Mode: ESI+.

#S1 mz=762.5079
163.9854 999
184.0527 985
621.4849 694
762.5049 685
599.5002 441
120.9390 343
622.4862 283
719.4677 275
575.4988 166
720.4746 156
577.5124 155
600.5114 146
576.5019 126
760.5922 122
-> Precursor loses C2H8NO4P to 621.4849. Tentative composition C41H74NNaO8P+. tR 342 s.

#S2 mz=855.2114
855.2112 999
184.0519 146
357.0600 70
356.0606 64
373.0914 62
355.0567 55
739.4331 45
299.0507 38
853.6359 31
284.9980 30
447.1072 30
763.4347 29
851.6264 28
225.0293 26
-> Tentative composition C42H40NaO18+. tR 461 s.

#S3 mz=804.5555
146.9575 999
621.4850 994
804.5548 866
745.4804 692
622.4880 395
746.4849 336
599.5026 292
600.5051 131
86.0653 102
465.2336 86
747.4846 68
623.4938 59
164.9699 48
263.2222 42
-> Precursor loses C3H9N to 745.4804. Tentative composition C44H80NNaO8P+. A better scan would help confirm this. tR 424 s.

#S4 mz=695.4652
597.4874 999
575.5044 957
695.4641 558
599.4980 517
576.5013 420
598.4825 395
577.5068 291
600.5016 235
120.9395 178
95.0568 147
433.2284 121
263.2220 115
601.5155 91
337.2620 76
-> Precursor loses H3PO4 to 597.4874. Assigned ions: 599.4980 C37H68NaO4+, 597.4874 C37H66NaO4+, 263.2220 C14H31O4+. Probably PA 34:2, C37H69O8P, as [M+Na]+. tR 459 s.

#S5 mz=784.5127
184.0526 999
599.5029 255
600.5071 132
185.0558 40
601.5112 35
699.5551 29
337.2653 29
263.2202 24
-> Probably PS 34:1, C40H76NO10P, as [M+Na]+. Another ion of the same compound would help confirm this. tR 359 s.

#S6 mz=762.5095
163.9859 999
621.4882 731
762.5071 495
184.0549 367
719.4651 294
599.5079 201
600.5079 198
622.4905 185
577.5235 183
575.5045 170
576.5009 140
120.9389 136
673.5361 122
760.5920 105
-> Precursor loses C2H8NO4P to 621.4882. Ion formula C41H74NNaO8P+; adduct and structure open. Another ion of the same compound would help confirm this. tR 318 s.

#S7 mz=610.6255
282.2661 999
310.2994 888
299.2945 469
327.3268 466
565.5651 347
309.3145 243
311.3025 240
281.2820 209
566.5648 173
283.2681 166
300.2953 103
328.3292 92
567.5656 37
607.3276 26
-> Precursor loses C2H7N to 565.5651. Candidate ion formulas, none certain: C38H80N3O2+ (71% of fragment height). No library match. tR 444 s.

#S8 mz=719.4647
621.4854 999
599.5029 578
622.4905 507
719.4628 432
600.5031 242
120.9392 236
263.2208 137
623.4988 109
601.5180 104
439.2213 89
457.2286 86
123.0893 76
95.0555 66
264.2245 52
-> Precursor loses H3PO4 to 621.4854. A weak lead: PA 36:4, C39H69O8P, [M+Na]+. tR 346 s.

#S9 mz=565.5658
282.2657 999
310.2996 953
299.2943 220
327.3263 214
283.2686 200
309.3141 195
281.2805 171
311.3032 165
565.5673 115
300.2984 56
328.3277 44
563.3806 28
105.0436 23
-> Candidate ion formulas, none certain: C36H73N2O2+ (54% of fragment height). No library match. tR 441 s.

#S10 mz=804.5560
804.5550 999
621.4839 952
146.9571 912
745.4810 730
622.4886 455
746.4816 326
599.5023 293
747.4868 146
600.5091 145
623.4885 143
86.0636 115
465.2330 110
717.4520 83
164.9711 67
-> Precursor loses C3H9N to 745.4810. A weak lead: PC 36:4, C44H80NO8P, [M+Na]+. A better scan would help confirm this. tR 457 s.

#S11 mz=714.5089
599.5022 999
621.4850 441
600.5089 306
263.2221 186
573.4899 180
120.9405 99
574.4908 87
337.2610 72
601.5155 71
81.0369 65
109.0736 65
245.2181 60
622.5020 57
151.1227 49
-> Precursor loses C2H8NO4P to 573.4899. Probably PE 34:3, C39H72NO8P, as [M+H]+. A better scan would help confirm this. tR 356 s.

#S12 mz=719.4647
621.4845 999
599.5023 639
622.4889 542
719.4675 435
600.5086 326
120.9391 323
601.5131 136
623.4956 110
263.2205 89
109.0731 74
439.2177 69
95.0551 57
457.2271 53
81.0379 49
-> Precursor loses H3PO4 to 621.4845. A weak lead: PA 36:4, C39H69O8P, [M+Na]+. tR 386 s.

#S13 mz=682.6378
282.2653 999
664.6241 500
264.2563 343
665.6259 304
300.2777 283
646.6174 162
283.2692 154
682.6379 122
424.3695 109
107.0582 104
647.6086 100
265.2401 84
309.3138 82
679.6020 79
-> Precursor loses H2O to 664.6241, 2 H2O to 646.6174. Fragment formulas: 664.6241 C42H82NO4+, 309.3138 C21H41O+. Tentative composition C42H84NO5+. Some main peaks are unassigned, so the spectrum may be mixed. tR 438 s.

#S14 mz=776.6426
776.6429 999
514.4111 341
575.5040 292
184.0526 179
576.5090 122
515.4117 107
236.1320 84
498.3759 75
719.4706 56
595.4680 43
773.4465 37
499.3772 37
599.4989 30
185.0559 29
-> Formula: undetermined. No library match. tR 413 s.

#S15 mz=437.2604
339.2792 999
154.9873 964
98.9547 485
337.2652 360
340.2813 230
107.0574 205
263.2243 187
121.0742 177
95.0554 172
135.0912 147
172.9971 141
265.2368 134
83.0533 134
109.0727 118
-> Formula: undetermined. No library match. tR 323 s.

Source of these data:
Organism: Aphroditeola olida
MS platform: impact HD
Extract: methanol
Setting: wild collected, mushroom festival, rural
Material: mushroom fruiting body tissue
Study: Mount Pisgah Mushrooms 2019 Samples
